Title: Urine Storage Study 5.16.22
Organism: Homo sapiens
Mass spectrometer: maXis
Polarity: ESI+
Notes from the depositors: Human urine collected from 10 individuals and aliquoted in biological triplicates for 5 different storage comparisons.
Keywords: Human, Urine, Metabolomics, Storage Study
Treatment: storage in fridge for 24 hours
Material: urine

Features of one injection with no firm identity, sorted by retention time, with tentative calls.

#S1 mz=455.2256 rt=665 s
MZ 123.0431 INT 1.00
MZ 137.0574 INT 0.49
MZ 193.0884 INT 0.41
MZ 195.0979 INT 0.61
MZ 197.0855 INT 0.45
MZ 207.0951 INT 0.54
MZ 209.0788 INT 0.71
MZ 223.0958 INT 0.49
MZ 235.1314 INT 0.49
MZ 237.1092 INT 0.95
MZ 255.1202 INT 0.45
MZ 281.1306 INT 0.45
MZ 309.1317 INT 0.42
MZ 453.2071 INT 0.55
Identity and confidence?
Tentative composition C23H31N6O2S+. This scan alone may not settle the call.
Peak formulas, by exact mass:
  m/z 123.0431 C5H5N3O+•
  m/z 197.0855 C8H13N4S+
  m/z 207.0951 C11H15N2S+
  m/z 209.0788 C7H9N6O2+
  m/z 223.0958 C8H11N6O2+
  m/z 235.1314 C10H15N6O+
  m/z 255.1202 C17H19S+
  m/z 281.1306 C17H17N2O2+

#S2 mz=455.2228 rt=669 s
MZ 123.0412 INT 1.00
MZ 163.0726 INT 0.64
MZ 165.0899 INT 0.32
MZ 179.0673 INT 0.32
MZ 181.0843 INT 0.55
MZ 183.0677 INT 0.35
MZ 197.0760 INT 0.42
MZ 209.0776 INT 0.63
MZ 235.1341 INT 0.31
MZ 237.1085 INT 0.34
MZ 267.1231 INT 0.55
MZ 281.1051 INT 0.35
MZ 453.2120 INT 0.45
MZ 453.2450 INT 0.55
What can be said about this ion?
Tentative composition C23H31N6O2S+. This scan alone may not settle the call.
Peak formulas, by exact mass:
  m/z 163.0726 C6H7N6+
  m/z 165.0899 C6H9N6+
  m/z 181.0843 C6H9N6O+
  m/z 197.0760 C9H13N2OS+
  m/z 235.1341 C7H19N6OS+
  m/z 281.1051 C15H13N4O2+

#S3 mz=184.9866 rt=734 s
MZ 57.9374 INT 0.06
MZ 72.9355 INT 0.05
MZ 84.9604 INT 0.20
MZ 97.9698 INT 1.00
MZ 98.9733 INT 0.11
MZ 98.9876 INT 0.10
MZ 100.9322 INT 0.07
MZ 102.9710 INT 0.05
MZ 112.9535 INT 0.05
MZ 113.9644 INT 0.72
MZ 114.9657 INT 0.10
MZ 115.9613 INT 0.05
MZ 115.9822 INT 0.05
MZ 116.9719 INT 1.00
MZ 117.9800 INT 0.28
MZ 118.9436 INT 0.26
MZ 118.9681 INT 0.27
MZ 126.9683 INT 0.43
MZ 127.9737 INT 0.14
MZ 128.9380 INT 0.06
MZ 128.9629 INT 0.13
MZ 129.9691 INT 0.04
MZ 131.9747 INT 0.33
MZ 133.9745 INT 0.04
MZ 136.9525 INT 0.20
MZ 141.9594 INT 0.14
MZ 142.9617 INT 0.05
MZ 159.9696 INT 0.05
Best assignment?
Reads as inorganic or metal-containing ion.

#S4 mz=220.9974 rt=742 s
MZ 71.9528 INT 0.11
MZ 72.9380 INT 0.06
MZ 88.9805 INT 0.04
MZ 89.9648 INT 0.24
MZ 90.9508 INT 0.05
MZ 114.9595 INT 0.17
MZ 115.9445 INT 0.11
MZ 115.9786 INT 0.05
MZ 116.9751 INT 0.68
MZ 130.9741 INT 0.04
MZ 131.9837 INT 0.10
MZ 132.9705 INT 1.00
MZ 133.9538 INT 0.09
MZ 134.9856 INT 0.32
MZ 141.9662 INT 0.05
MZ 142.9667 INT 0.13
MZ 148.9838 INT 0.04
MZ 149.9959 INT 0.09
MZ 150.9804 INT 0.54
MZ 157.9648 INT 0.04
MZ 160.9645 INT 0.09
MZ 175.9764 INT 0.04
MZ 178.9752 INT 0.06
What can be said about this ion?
Reads as inorganic or metal-containing ion.
